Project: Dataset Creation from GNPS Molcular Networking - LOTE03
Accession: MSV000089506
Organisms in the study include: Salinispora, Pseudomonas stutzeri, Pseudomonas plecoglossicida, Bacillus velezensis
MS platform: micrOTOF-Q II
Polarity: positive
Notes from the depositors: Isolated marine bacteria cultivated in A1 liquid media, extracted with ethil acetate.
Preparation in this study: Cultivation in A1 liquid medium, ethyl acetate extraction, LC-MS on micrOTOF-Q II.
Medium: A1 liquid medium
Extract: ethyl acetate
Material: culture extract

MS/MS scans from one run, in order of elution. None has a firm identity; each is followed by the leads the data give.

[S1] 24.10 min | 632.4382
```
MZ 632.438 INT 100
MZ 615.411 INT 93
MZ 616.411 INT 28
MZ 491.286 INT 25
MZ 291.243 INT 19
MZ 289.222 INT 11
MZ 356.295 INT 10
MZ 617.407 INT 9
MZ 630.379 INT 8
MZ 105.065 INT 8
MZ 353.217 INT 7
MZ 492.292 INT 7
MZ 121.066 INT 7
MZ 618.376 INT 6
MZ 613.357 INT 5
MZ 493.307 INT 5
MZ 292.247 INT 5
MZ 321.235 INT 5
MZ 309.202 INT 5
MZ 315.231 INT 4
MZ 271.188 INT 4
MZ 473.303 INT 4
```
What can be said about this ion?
Mass differences fit NH3 to 615.411. Small ions: 105.065 C3H9N2O2+. Formula candidates: C34H58N5O6+, score 0.17.

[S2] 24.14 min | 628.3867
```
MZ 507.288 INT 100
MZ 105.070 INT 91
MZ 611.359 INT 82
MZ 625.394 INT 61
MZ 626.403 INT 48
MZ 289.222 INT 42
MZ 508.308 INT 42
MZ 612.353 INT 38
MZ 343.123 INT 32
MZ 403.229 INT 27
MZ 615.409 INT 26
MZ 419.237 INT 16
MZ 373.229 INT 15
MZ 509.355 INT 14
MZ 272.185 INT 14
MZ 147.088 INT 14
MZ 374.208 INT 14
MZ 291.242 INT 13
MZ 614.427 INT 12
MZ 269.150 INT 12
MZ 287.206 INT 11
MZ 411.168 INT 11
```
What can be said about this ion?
Mass differences fit NH3 to 611.359. Formula candidates: C36H54NO8+, score 0.19.

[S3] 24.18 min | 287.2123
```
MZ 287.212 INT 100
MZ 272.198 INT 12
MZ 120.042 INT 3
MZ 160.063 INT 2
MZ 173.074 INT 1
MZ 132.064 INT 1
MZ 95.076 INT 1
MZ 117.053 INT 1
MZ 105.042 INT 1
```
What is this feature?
Formula candidates: C18H27N2O+, score 0.37.

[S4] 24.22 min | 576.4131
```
MZ 559.383 INT 100 "C30H55O9+ (NH3 lost)"
MZ 576.409 INT 58 "precursor"
MZ 560.388 INT 32
MZ 447.262 INT 31 "C22H39O9+"
MZ 277.216 INT 30 "C18H29O2+"
MZ 321.241 INT 18
MZ 448.262 INT 10
MZ 287.209 INT 8
MZ 121.063 INT 8 "C8H9O+"
MZ 133.083 INT 8
MZ 561.393 INT 7
MZ 278.217 INT 6
MZ 359.201 INT 5
MZ 471.331 INT 5 "C26H47O7+"
MZ 303.229 INT 5 "C20H31O2+"
MZ 365.269 INT 4
MZ 515.361 INT 4 "C28H51O8+ (C2H7NO lost)"
```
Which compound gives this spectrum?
Tentatively Anapoe-X-114, CC(C)(C)CC(C)(C)c1ccc(OCCOCCOCCOCCOCCOCCOCCOCCO)cc1 (C30H54O9, [M+NH4]+). (p = 0.63).
Possible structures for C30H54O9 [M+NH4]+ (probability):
- 63% Anapoe-X-114, CC(C)(C)CC(C)(C)c1ccc(OCCOCCOCCOCCOCCOCCOCCOCCO)cc1
- 37% none of these

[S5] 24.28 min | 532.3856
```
MZ 515.356 INT 100 "C28H51O8+ (NH3 lost)"
MZ 403.233 INT 70 "C20H35O8+"
MZ 277.217 INT 43 "C18H29O2+"
MZ 516.361 INT 32
MZ 532.385 INT 26 "precursor"
MZ 321.243 INT 23
MZ 404.234 INT 18
MZ 315.176 INT 11
MZ 133.084 INT 10
MZ 322.247 INT 8
MZ 278.220 INT 7
MZ 517.359 INT 6
MZ 359.207 INT 6 "C18H31O7+"
MZ 121.062 INT 6
MZ 471.335 INT 4 "C26H47O7+ (C2H7NO lost)"
```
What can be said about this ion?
Tentatively CC(C)(C)CC(C)(C)c1ccc(OCCOCCOCCOCCOCCOCCOCCO)cc1 (C28H50O8, [M+NH4]+). Class: Benzene and substituted derivatives. (p = 0.63).
Possible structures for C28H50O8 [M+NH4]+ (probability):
- 63% CC(C)(C)CC(C)(C)c1ccc(OCCOCCOCCOCCOCCOCCOCCO)cc1
- 3% CCCCCC(C)(C)c1ccc(OCCOCCOCCOCCOCCOCCOCCO)cc1
- 34% none of these

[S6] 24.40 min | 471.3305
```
MZ 299.257 INT 100 "C18H35O3+"
MZ 291.235 INT 28 "C19H31O2+"
MZ 277.226 INT 17
MZ 469.423 INT 15
MZ 455.184 INT 13
MZ 300.264 INT 12
MZ 433.269 INT 11
MZ 359.218 INT 10
MZ 311.210 INT 9 "C14H31O7+"
MZ 316.203 INT 9
MZ 105.067 INT 9
MZ 311.121 INT 8
MZ 133.097 INT 8
MZ 347.249 INT 7
MZ 95.084 INT 7
MZ 315.154 INT 7
MZ 367.238 INT 7
MZ 453.261 INT 7
MZ 439.299 INT 6
MZ 120.028 INT 6
MZ 121.060 INT 6
MZ 239.868 INT 6
```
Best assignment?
Ion formula probably C26H47O7+. This ion alone may not settle the call. (p = 0.58)

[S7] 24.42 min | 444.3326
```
MZ 315.181 INT 100 "C16H27O6+ (*c1ccc(OCCOCCOCCOCCOCCO)cc1)"
MZ 427.305 INT 29 "C24H43O6+ (NH3 lost)"
MZ 316.184 INT 20
MZ 277.218 INT 10
MZ 428.314 INT 7
MZ 121.063 INT 5 "C8H9O+"
```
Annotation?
Likely CC(C)(C)CC(C)(C)c1ccc(OCCOCCOCCOCCOCCO)cc1 (C24H42O6, [M+NH4]+). (p = 0.74).
Possible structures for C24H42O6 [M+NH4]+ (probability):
- 74% CC(C)(C)CC(C)(C)c1ccc(OCCOCCOCCOCCOCCO)cc1
- 26% none of these

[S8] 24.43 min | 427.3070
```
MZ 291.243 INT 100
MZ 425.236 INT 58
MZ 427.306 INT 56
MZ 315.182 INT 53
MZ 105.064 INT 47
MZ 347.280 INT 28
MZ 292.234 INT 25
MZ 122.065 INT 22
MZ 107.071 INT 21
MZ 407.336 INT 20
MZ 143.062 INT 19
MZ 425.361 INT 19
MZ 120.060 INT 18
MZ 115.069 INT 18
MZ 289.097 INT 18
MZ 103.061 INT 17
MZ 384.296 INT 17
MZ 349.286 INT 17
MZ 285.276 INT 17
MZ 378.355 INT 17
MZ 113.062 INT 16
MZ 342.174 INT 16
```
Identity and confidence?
The ion is C24H43O6+. This ion alone may not settle the call. Much of the strong signal is not assigned to this ion.

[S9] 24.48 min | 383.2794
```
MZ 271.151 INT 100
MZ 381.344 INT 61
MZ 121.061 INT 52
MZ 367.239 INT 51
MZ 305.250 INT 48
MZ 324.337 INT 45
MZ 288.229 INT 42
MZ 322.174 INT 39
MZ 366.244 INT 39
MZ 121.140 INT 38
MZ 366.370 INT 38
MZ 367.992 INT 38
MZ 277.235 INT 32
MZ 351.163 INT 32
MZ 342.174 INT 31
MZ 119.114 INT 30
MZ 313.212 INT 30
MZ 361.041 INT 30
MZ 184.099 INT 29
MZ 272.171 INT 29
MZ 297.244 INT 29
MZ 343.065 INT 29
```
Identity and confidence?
Ion formula probably C22H39O5+. This ion alone may not settle the call. Much of the strong signal is not assigned to this ion.

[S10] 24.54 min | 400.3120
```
MZ 271.154 INT 100 "C14H23O5+"
MZ 272.160 INT 14
MZ 383.281 INT 13 "C22H39O5+ (NH3 lost)"
MZ 121.061 INT 9
MZ 398.352 INT 5
MZ 277.212 INT 5
MZ 278.223 INT 4
```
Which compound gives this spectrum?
[M+NH4]+ of C22H38O5; a weak lead is Triton X-45(n=4), CC(C)(C)CC(C)(C)c1ccc(OCCOCCOCCOCCO)cc1 or something close to it. (p = 0.51).
Possible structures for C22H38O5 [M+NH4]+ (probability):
- 42% Triton X-45(n=4), CC(C)(C)CC(C)(C)c1ccc(OCCOCCOCCOCCO)cc1
- 3% CCCCCC(C)(C)c1ccc(OCCOCCOCCOCCO)cc1
- 55% none of these

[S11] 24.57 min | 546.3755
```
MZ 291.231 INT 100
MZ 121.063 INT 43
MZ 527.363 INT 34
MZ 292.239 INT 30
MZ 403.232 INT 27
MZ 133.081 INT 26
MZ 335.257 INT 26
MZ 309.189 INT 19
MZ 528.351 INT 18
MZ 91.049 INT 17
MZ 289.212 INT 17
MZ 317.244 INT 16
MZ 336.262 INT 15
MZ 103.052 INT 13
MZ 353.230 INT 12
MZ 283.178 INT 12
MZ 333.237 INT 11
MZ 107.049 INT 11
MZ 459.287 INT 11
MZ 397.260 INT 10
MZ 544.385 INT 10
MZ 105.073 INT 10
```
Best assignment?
Formula candidates: C27H52N3O8+, score 0.11.

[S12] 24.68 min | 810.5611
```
MZ 810.560 INT 100 "precursor"
MZ 794.533 INT 21 "C40H76NO14+ (CH4 lost)"
MZ 793.530 INT 13 "C41H77O14+ (NH3 lost)"
MZ 291.227 INT 6
MZ 795.536 INT 6
MZ 292.236 INT 3
MZ 133.083 INT 3
MZ 335.251 INT 2
MZ 336.247 INT 2
MZ 353.217 INT 2 "C16H33O8+"
MZ 121.064 INT 1 "C8H9O+"
MZ 449.330 INT 1
MZ 147.094 INT 1
MZ 247.207 INT 1 "C17H27O+"
MZ 273.216 INT 1
MZ 107.051 INT 1 "C7H7O+"
MZ 442.277 INT 1
MZ 750.511 INT 1
MZ 380.277 INT 1
MZ 441.265 INT 1
MZ 573.388 INT 1 "C27H57O12+"
```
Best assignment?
Ion formula probably C41H80NO14+. (p = 0.89)

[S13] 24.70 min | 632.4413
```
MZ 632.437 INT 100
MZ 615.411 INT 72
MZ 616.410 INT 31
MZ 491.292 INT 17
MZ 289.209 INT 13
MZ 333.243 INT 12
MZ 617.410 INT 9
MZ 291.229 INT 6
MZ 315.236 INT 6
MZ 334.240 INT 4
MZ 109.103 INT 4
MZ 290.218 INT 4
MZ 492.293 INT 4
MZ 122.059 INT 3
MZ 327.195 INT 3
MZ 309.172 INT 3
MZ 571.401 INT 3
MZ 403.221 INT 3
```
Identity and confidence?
Mass differences fit NH3 to 615.411. Small ions: 109.103 C8H13+.

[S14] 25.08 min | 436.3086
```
MZ 291.232 INT 100 "C19H31O2+"
MZ 262.177 INT 54
MZ 278.139 INT 41 "C15H20NO4+"
MZ 121.064 INT 27 "C8H9O+"
MZ 133.086 INT 26
MZ 301.139 INT 21
MZ 107.047 INT 17
MZ 292.235 INT 16
MZ 436.314 INT 15
MZ 103.049 INT 14
MZ 309.200 INT 13
MZ 93.063 INT 11
MZ 353.217 INT 11
MZ 335.251 INT 11
MZ 119.077 INT 10
MZ 297.181 INT 10
MZ 289.260 INT 9
MZ 91.049 INT 9
MZ 165.096 INT 9
MZ 105.064 INT 8
MZ 120.036 INT 7
MZ 122.066 INT 7
```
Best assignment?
Ion formula probably C25H42NO5+. (p = 0.60)

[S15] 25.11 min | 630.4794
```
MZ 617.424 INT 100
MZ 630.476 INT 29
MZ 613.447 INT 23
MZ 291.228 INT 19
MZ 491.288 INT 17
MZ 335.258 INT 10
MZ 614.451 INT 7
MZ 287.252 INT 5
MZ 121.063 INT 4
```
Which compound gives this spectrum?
Ion formula probably C31H68NO11+. This scan alone may not settle the call. Much of the strong signal is not assigned to this ion.

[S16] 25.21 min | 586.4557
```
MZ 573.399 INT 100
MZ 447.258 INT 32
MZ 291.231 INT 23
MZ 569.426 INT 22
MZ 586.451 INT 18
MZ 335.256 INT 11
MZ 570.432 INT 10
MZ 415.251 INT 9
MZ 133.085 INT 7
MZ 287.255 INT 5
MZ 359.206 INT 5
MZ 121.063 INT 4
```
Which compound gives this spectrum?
Ion formula probably C29H64NO10+. This scan alone may not settle the call. Much of the strong signal is not assigned to this ion.

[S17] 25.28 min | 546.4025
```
MZ 529.371 INT 100 "C29H53O8+ (NH3 lost)"
MZ 403.232 INT 64 "C20H35O8+"
MZ 530.372 INT 32
MZ 291.230 INT 30 "C19H31O2+"
MZ 546.397 INT 27 "precursor"
MZ 335.256 INT 17
MZ 404.235 INT 14
MZ 121.062 INT 10
MZ 133.084 INT 10
MZ 531.380 INT 6
MZ 292.235 INT 6
MZ 315.179 INT 6 "C16H27O6+"
MZ 359.205 INT 5 "C18H31O7+"
```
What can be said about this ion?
C29H56NO8+; most likely C29H52O8 as [M+NH4]+. No structure assigned. (p = 0.89).
Possible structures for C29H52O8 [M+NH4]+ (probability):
- 8% CCCCCCC(C)(C)c1ccc(OCCOCCOCCOCCOCCOCCOCCO)cc1
- 5% CCCCCCCCCc1ccc(OCCOCCOCCOCCOCCOCCOCCO)cc1
- 87% none of these

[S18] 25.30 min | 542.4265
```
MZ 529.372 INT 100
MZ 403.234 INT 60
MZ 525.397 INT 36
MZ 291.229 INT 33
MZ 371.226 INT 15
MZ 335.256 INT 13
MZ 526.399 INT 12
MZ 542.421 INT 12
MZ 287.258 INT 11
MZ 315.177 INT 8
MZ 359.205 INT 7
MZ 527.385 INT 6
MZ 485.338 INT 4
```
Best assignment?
Ion formula probably C27H60NO9+. This scan alone may not settle the call. Much of the strong signal is not assigned to this ion.

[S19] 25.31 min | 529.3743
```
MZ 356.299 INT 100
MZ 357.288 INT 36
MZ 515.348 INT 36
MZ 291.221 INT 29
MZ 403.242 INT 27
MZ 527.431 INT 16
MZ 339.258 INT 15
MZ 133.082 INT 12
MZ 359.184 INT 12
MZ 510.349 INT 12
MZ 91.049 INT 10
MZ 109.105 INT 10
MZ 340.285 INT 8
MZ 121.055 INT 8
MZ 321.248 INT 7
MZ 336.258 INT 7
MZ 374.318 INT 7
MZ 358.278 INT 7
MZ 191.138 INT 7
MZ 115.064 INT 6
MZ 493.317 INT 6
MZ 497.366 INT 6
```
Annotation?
Ion formula probably C29H53O8+. This ion alone may not settle the call. Much of the strong signal is not assigned to this ion.

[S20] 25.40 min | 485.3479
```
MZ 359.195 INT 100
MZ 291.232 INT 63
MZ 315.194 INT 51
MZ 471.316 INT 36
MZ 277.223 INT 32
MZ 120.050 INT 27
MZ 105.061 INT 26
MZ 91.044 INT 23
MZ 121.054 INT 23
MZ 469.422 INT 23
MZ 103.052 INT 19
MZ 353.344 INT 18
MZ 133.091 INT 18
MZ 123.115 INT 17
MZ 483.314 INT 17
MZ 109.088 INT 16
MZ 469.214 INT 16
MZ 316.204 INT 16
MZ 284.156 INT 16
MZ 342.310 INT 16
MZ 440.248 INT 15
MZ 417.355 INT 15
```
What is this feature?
Ion formula probably C27H49O7+. This ion alone may not settle the call. Much of the strong signal is not assigned to this ion.

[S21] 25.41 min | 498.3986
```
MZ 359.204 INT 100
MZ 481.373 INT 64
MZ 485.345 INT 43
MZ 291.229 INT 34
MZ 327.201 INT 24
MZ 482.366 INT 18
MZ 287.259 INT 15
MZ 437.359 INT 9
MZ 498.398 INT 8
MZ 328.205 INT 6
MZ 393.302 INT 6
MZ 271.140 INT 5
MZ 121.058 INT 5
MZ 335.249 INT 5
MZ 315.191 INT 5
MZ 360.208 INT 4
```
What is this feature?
Ion formula probably C25H56NO8+. This scan alone may not settle the call. Much of the strong signal is not assigned to this ion.

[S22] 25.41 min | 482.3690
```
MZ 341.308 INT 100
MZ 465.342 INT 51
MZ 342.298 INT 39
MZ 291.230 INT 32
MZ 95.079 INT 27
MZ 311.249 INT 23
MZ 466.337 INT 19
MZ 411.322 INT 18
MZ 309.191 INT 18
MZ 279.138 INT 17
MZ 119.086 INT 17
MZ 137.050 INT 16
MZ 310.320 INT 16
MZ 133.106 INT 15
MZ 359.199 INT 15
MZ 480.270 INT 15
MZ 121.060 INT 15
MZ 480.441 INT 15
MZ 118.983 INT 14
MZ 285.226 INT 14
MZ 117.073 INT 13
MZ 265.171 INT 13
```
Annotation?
Mass differences fit NH3 to 465.342. Formula candidates: C28H52NO3S+, score 0.30.
